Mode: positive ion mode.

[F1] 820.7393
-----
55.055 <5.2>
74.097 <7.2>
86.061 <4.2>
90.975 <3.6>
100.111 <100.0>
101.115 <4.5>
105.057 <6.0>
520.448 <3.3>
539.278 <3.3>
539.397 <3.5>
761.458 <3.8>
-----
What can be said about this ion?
Low-mass fragments fit 100.111 C6H14N+, 74.097 C4H12N+, 55.055 C4H7+. No confident formula. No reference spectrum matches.

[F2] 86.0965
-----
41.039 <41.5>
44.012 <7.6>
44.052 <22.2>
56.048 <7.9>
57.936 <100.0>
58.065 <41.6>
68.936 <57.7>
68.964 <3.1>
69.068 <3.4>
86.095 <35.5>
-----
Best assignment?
Likely formula C5H11N ([M+H]+, ion C5H12N+). Some main peaks are unassigned, so the spectrum may be mixed.

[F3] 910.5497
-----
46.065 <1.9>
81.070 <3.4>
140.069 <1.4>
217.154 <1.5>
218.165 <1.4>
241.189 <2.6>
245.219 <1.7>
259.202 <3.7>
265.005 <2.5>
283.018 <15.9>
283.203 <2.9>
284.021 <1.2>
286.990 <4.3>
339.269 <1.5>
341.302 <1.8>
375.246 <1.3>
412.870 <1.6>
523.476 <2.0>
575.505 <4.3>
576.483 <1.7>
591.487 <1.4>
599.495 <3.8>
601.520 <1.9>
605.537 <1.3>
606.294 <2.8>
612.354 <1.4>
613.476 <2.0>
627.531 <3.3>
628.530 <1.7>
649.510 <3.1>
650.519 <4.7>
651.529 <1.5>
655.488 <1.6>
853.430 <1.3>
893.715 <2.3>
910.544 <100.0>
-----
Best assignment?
Low-mass fragments fit 81.070 C6H9+, 46.065 C2H8N+. No confident formula. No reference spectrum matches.

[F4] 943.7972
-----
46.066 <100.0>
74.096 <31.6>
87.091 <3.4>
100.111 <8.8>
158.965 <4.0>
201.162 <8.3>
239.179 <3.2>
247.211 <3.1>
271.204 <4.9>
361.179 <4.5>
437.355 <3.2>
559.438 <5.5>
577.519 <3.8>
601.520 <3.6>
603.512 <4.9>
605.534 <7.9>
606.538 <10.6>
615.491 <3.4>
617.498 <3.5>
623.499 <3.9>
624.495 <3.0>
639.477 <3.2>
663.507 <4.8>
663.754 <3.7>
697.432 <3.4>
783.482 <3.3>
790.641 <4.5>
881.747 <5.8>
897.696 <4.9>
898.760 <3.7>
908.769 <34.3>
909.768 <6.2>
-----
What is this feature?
Low-mass fragments fit 74.096 C4H12N+, 46.066 C2H8N+. No confident formula. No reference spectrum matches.

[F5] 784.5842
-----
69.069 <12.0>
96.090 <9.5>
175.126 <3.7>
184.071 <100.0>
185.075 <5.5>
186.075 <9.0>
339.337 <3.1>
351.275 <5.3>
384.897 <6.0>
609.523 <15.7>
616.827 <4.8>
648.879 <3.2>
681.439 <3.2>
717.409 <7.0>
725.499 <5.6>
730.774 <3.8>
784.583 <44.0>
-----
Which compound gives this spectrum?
Composition C44H83NO8P+; not identified further.

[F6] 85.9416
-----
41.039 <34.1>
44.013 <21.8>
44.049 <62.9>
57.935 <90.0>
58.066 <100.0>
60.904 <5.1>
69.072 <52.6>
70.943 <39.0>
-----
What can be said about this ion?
No confident formula. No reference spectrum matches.

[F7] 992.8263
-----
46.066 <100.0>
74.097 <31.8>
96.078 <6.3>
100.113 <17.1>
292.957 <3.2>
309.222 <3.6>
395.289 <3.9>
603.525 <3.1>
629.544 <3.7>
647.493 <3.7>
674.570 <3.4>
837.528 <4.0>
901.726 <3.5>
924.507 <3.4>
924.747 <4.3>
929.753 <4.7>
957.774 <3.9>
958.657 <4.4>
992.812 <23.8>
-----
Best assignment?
Low-mass fragments fit 74.097 C4H12N+, 46.066 C2H8N+. No confident formula. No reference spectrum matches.

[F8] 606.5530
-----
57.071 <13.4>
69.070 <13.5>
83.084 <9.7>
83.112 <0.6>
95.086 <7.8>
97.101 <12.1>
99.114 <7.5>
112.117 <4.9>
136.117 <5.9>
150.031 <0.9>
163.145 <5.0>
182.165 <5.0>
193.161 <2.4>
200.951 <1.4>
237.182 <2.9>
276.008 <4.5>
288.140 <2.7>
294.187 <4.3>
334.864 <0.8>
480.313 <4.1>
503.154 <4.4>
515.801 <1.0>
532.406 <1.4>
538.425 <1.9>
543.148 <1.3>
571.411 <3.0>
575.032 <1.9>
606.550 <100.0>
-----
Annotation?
Low-mass fragments fit 97.101 C7H13+, 95.086 C7H11+, 69.070 C5H9+. No confident formula. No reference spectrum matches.

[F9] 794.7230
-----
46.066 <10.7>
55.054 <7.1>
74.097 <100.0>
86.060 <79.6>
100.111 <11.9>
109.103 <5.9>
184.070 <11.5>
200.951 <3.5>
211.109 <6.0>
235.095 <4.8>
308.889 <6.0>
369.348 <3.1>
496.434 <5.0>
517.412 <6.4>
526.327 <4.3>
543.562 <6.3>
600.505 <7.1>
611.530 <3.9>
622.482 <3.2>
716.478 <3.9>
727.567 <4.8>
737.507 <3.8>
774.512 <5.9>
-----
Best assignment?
Best ion formula, uncertain: C49H96NO6+.
Peaks:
  m/z 55.054 C4H7+
  m/z 74.097 C4H12N+
  m/z 86.060 C4H8NO+
  m/z 496.434 C30H58NO4+

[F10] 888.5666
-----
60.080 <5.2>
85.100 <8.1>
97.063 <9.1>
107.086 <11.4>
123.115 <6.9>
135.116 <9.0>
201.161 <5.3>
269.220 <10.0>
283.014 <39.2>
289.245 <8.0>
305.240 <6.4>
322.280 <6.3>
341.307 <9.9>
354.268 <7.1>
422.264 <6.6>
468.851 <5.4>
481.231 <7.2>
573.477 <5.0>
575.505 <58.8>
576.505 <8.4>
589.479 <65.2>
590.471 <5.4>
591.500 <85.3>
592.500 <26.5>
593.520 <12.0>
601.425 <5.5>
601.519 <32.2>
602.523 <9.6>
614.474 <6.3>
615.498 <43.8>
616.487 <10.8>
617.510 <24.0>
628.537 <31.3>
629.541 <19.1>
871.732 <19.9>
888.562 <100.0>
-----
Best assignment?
Low-mass fragments fit 107.086 C8H11+, 85.100 C6H13+, 60.080 C3H10N+. No confident formula. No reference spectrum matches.

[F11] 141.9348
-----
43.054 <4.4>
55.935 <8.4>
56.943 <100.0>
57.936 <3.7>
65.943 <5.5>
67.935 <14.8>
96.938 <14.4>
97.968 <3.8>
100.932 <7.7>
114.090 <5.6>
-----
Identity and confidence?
Reads as inorganic or metal-containing ion.

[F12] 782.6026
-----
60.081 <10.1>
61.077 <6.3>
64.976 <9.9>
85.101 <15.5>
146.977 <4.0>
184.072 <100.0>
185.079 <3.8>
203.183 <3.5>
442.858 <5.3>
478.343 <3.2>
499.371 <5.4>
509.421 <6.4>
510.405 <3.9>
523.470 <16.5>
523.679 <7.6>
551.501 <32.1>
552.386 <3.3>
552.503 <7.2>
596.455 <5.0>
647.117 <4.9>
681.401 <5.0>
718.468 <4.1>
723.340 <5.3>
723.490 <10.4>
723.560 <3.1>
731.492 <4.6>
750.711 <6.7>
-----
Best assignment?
Best ion formula, uncertain: C45H85NO7P+.
Peaks:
  m/z 60.081 C3H10N+
  m/z 85.101 C6H13+
  m/z 184.072 C5H15NO4P+
  m/z 523.470 C33H63O4+
  m/z 551.501 C35H67O4+

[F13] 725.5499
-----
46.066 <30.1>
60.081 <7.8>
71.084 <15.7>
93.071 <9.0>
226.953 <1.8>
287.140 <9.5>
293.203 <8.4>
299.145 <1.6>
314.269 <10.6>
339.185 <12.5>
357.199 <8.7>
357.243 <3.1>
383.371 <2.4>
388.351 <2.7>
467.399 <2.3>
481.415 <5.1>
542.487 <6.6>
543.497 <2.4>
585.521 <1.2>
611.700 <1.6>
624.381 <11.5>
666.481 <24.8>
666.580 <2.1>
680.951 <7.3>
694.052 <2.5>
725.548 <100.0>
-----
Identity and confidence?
Low-mass fragments fit 60.081 C3H10N+, 46.066 C2H8N+. No confident formula. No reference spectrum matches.

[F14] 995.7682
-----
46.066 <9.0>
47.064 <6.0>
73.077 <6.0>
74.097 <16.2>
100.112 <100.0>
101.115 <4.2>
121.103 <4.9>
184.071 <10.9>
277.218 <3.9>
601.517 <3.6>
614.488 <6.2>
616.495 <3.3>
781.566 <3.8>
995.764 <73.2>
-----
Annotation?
Low-mass fragments fit 100.112 C6H14N+, 74.097 C4H12N+, 73.077 C3H9N2+. No confident formula. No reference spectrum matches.

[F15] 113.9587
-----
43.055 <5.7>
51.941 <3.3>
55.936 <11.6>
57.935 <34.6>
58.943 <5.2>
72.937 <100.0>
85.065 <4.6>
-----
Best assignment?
Reads as inorganic or metal-containing ion.

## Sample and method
Organism or sample type: Homo sapiens
MS platform: 6545 Q-TOF LC/MS
Project: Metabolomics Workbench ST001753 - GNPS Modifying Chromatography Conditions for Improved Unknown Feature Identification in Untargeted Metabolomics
Keywords: GNPS
Accession: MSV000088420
